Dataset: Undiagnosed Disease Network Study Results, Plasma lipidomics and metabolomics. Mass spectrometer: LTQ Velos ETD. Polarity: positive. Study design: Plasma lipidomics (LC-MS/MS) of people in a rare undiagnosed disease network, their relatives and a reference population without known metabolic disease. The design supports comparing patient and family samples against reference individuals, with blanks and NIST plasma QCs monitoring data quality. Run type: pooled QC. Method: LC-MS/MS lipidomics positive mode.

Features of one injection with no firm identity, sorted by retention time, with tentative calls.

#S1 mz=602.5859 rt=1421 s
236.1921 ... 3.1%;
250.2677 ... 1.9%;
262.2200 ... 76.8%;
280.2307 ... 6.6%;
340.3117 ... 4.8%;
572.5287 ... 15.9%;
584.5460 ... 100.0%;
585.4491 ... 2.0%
The ion is C40H76NO2+. This scan alone may not settle the call. Much of the strong signal is not assigned to this ion.

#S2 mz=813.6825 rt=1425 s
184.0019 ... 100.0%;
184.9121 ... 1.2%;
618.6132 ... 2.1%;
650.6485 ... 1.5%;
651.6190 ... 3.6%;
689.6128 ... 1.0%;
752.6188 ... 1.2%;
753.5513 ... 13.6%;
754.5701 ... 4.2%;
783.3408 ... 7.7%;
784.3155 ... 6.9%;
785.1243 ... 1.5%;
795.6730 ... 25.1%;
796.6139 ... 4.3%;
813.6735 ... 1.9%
Ion formula probably C47H94N2O6P+. This scan alone may not settle the call.

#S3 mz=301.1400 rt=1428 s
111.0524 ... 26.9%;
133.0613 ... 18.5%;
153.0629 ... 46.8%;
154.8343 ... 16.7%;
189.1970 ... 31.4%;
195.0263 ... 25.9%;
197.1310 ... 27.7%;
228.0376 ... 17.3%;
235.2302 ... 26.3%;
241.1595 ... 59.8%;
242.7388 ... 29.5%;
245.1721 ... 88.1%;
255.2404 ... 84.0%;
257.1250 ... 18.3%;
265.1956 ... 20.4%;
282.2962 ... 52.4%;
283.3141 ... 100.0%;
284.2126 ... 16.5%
The ion is C16H22NaO4+. This ion alone may not settle the call.

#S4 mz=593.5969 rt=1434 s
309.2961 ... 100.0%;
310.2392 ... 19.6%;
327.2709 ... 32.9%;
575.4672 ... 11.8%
The ion is C38H77N2O2+. This scan alone may not settle the call. Much of the strong signal is not assigned to this ion.

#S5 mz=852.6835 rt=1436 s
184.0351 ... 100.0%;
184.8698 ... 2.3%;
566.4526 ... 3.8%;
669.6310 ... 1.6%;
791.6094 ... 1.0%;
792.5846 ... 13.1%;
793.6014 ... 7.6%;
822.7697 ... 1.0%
Ion formula probably C50H95NO7P+. This scan alone may not settle the call.

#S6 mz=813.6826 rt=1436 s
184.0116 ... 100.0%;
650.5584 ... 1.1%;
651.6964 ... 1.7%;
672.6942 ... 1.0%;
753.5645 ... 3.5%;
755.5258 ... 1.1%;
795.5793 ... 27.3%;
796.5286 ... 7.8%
Ion formula probably C47H94N2O6P+.

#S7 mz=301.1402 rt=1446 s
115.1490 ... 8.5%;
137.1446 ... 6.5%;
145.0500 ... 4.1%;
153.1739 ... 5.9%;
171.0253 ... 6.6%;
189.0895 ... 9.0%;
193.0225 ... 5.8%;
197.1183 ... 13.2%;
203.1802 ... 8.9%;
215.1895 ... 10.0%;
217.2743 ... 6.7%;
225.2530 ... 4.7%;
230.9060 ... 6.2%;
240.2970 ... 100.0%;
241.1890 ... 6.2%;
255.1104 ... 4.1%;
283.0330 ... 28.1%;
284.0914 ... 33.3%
The ion is C16H22NaO4+. This ion alone may not settle the call.

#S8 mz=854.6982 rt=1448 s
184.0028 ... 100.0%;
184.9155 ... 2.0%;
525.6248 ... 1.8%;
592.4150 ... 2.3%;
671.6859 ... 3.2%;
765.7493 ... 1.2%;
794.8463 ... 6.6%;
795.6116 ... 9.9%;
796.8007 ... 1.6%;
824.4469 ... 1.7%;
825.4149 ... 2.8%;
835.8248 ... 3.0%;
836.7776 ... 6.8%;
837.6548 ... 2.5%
Ion formula probably C50H97NO7P+. This scan alone may not settle the call.

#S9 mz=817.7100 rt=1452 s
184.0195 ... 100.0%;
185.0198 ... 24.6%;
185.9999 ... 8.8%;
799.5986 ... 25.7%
Ion formula probably C47H98N2O6P+. This scan alone may not settle the call.

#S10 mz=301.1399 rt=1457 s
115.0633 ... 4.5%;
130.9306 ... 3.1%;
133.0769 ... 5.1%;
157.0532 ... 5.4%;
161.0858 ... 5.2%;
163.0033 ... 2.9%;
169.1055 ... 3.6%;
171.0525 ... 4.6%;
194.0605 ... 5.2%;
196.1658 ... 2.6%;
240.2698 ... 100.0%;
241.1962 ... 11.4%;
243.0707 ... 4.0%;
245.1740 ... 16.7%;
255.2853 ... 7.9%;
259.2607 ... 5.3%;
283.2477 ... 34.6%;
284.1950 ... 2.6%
The ion is C16H22NaO4+. This ion alone may not settle the call.

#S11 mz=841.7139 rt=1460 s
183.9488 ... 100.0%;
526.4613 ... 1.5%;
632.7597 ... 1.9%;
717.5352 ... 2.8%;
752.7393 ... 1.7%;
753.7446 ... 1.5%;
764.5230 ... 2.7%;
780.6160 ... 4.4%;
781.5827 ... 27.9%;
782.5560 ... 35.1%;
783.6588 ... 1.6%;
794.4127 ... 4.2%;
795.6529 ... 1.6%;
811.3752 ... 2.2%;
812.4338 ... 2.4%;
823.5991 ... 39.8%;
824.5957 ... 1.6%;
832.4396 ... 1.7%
Ion formula probably C49H98N2O6P+. This scan alone may not settle the call. Much of the strong signal is not assigned to this ion.

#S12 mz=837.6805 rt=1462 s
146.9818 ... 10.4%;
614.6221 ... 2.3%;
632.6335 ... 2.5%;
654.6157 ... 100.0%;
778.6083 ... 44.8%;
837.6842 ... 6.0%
Likely the lipid SM 42:1;O2 (C47H95N2O6P, [M+Na]+). Estimated probability 0.83.
Fragment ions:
- 837.6842: C47H95N2NaO6P+ precursor
- 778.6083: C44H86NNaO6P+ (C3H9N lost)
- 146.9818: C2H5NaO4P+

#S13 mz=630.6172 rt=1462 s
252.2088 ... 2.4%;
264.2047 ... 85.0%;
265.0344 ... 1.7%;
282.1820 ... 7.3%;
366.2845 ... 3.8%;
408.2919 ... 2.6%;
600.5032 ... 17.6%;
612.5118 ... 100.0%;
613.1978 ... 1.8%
The ion is C42H80NO2+. This scan alone may not settle the call. Much of the strong signal is not assigned to this ion.

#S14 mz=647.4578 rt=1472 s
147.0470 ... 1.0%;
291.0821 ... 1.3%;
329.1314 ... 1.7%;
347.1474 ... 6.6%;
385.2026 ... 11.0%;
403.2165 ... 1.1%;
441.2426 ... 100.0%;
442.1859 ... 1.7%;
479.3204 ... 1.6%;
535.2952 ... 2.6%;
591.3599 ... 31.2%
The ion is C42H64O3P+. This scan alone may not settle the call.

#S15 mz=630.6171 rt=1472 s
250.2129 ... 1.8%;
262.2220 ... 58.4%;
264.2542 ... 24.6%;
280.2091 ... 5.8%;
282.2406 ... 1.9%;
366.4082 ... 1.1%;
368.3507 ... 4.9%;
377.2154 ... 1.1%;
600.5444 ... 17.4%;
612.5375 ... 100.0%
Reads as inorganic or metal-containing ion. Estimated probability 0.80.

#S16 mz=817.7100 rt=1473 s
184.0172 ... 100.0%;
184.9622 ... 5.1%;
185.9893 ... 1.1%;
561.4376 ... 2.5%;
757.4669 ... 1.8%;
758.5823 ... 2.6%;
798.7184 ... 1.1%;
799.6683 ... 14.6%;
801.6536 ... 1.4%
Ion formula probably C47H98N2O6P+. This scan alone may not settle the call.

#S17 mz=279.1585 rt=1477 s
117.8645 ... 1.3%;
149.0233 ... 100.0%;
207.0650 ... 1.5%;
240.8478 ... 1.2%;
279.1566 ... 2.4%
Ion C16H23O4+, likely [M+H]+ of C16H22O4; structure open. Class: Benzene and substituted derivatives. Estimated probability 0.80.
Candidates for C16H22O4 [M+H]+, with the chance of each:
- 27% Dibutyl phthalate, CCCCOC(=O)c1ccccc1C(=O)OCCCC
- 5% Octyl hydrogen phthalate, CCCCCCCCOC(=O)c1ccccc1C(=O)O
- 5% Diisobutyl phthalate, CC(C)COC(=O)c1ccccc1C(=O)OCC(C)C
- 63% something else
Fragment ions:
- 279.1566: C16H23O4+ precursor
- 149.0233: C8H5O3+

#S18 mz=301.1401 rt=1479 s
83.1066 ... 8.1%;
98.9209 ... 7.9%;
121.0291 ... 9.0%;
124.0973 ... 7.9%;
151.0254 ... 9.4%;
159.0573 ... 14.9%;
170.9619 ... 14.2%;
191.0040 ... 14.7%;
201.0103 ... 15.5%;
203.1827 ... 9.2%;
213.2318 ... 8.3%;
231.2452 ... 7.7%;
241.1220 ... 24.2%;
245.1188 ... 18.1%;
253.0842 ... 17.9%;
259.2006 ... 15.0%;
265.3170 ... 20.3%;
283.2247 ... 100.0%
Ion formula probably C16H22NaO4+.

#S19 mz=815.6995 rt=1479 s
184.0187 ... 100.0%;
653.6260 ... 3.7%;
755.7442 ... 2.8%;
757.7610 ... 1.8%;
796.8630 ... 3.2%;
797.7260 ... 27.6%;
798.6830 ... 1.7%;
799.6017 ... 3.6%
Ion formula probably C47H96N2O6P+.

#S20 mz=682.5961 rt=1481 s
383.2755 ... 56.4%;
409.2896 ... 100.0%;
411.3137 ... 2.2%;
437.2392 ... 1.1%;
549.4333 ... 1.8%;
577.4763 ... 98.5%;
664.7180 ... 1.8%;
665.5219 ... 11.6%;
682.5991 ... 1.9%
Ion formula probably C41H80NO6+. Much of the strong signal is not assigned to this ion.

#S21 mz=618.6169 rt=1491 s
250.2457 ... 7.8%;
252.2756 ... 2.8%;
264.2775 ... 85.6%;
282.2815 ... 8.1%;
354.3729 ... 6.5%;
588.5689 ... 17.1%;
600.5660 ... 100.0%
The ion is C41H80NO2+. This scan alone may not settle the call. Much of the strong signal is not assigned to this ion.

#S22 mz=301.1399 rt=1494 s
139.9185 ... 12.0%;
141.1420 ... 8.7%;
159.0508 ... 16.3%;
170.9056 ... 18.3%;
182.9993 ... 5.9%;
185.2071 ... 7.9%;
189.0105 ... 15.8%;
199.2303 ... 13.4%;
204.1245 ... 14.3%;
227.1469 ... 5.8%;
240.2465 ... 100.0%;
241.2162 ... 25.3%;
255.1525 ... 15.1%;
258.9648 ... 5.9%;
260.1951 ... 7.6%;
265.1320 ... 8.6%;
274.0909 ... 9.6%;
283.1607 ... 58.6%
Ion formula probably C16H22NaO4+. This scan alone may not settle the call.

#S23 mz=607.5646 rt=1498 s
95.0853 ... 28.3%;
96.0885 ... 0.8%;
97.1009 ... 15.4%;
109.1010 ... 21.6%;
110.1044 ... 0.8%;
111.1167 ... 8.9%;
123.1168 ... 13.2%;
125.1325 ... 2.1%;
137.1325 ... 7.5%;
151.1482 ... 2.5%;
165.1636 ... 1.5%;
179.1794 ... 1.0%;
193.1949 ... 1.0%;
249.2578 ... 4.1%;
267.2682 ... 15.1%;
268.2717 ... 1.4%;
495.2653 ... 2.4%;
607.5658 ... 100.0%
The ion is C39H75O4+. Class: Glycerolipids. Estimated probability 1.00.
Fragment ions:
- 607.5658: C39H75O4+ precursor
- 267.2682: C18H35O+
- 249.2578: C18H33+
- 165.1636: C12H21+
- 151.1482: C11H19+
- 137.1325: C10H17+
- 125.1325: C9H17+
- 123.1168: C9H15+
- 111.1167: C8H15+
- 109.1010: C8H13+
- 97.1009: C7H13+
- 95.0853: C7H11+

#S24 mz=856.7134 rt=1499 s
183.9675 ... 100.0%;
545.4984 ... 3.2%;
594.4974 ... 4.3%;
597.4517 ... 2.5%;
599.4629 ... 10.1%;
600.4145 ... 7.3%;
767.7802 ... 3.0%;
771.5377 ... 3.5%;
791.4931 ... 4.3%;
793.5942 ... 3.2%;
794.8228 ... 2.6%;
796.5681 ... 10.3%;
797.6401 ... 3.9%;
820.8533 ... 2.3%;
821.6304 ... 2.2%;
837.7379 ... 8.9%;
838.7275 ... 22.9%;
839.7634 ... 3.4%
Ion formula probably C50H99NO7P+. This scan alone may not settle the call. Much of the strong signal is not assigned to this ion.

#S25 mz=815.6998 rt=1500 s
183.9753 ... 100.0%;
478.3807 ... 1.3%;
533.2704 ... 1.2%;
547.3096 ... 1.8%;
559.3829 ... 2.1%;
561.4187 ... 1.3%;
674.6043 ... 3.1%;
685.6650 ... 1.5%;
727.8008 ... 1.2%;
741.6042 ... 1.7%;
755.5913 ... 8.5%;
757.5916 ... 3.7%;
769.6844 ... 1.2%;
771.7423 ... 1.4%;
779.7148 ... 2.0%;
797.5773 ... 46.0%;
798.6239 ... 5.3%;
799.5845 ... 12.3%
The ion is C47H96N2O6P+. This scan alone may not settle the call.
